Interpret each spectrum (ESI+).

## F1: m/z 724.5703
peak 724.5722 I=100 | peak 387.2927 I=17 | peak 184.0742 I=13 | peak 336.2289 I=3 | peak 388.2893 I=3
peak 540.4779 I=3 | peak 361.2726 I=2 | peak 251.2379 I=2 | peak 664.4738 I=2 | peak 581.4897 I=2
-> Unknown. RT 639 s.

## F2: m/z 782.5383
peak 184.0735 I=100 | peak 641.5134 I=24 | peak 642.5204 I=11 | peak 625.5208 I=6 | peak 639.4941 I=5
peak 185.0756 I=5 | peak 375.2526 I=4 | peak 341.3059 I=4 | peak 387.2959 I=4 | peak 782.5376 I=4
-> Ion formula probably C43H77NO9P+. Class: Glycerophospholipids. Confidence 0.74. RT 614 s.
Annotated peaks: 184.0735 C5H15NO4P+ | 341.3059 C21H41O3+ | 375.2526 C23H35O4+ | 641.5134 C41H69O5+ (loss of C2H8NO4P) | 642.5204 C37H73NO5P+ (loss of C6H4O4) | 782.5376 C43H77NO9P+ precursor

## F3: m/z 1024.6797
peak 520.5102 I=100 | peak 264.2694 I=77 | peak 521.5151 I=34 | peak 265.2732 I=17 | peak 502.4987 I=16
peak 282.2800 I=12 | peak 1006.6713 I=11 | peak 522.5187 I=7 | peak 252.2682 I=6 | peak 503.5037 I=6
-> Composition C52H98NO18+; not identified further. Much of the strong signal is not assigned to this ion. RT 593 s.

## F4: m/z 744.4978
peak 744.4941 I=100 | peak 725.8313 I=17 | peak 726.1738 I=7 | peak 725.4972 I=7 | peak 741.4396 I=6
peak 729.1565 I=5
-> Ion formula probably C41H72NNaO7P+. Another ion of the same compound would help confirm this. RT 765 s.

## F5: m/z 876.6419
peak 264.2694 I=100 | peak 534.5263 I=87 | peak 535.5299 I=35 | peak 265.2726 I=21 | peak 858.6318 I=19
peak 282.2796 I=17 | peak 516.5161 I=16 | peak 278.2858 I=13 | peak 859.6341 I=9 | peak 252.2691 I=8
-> A weak lead: Hex2Cer 35:1;O2, C47H89NO13, [M+H]+. Confidence 0.68. RT 624 s.
Annotated peaks: 252.2691 C17H34N+ | 264.2694 C18H34N+ | 278.2858 C19H36N+ | 282.2796 C18H36NO+ | 516.5161 C35H66NO+ | 534.5263 C35H68NO2+ | 858.6318 C47H88NO12+ (loss of H2O)

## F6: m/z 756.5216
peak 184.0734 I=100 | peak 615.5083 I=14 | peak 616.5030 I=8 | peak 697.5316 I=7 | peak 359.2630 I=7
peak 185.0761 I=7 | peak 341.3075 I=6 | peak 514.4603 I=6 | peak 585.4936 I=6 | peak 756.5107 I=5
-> Ion formula probably C41H75NO9P+. A better scan would help confirm this. Confidence 0.72. RT 584 s.
Annotated peaks: 184.0734 C5H15NO4P+ | 514.4603 C34H60NO2+ | 615.5083 C36H72O5P+ (loss of C5H3NO4) | 616.5030 C35H71NO5P+ (loss of C6H4O4) | 756.5107 C41H75NO9P+ precursor

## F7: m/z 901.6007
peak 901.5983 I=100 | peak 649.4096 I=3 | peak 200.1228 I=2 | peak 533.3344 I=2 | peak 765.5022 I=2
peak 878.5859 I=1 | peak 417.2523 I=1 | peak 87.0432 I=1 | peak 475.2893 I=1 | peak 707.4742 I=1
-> Low-mass fragments fit 87.0432 C4H7O2+. RT 666 s.

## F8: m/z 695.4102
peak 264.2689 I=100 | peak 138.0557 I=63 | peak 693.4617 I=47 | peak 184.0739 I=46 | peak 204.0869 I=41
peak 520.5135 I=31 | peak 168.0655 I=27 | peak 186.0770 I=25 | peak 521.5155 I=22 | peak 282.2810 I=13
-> Low-mass fragments fit 138.0557 C7H8NO2+. RT 572 s.

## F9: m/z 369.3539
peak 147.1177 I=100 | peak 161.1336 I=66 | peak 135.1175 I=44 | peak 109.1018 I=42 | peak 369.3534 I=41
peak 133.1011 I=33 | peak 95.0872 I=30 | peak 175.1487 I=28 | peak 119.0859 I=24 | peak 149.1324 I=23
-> [M+H-2H2O]+ of C27H48O2; a weak lead is 5beta-cholestane-3alpha,7alpha-diol, CC(C)CCCC(C)C1CCC2C3C(O)CC4CC(O)CCC4(C)C3CCC12C or something close to it. Class: Steroids and steroid derivatives. Confidence 0.51. RT 661 s.
Annotated peaks: 109.1018 C8H13+ | 119.0859 C9H11+ | 133.1011 C10H13+ | 135.1175 C10H15+ | 147.1177 C11H15+ | 149.1324 C11H17+ | 175.1487 C13H19+ (loss of C14H26) | 369.3534 C27H45+ precursor
Ranked candidates for C27H48O2 [M+H-2H2O]+: 5-beta-cholestan-3-beta,6-beta-diol, CC(C)CCCC(C)C1CCC2C3CC(O)C4CC(O)CCC4(C)C3CCC12C: 13% | CC(C)CCCC(C)C1CCC2C3CCC4CC(O)CC(O)C4(C)C3CCC12C: 6% | 5beta-cholestane-3alpha,7alpha-diol, CC(C)CCCC(C)C1CCC2C3C(O)CC4CC(O)CCC4(C)C3CCC12C: 5% | 5alpha-Hydroxycholesterol, CC(C)CCCC(C)C1CCC2C3CCC4(O)CC(O)CCC4(C)C3CCC12C: 5% | none of these: 71%

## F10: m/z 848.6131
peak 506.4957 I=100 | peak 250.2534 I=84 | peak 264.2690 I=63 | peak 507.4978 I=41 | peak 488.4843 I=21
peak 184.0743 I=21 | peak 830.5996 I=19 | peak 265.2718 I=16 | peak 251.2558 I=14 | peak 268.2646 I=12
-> C45H86NO13+; most likely C45H85NO13 as [M+H]+. No structure assigned. Class: Sphingolipids. A better scan would help confirm this. Confidence 0.81. RT 590 s.
Annotated peaks: 184.0743 C12H10NO+ | 250.2534 C17H32N+ | 264.2690 C18H34N+ | 268.2646 C17H34NO+ | 488.4843 C33H62NO+ | 506.4957 C33H64NO2+ | 830.5996 C45H84NO12+ (loss of H2O)

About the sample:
Source given for the study: food metagenome
Mass spectrometer: maXis
Study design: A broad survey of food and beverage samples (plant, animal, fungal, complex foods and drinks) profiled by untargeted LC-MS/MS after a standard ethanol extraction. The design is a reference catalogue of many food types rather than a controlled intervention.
Sample: method: C18 reverse phase UHPLC, ESI positive, Bruker maXis impact HD; material: Spleen_beef; setting: solid material, frozen; extract: ethanol-water (19:1)
Data set: GFOP - Food - Beverage - Data set 1
Tags: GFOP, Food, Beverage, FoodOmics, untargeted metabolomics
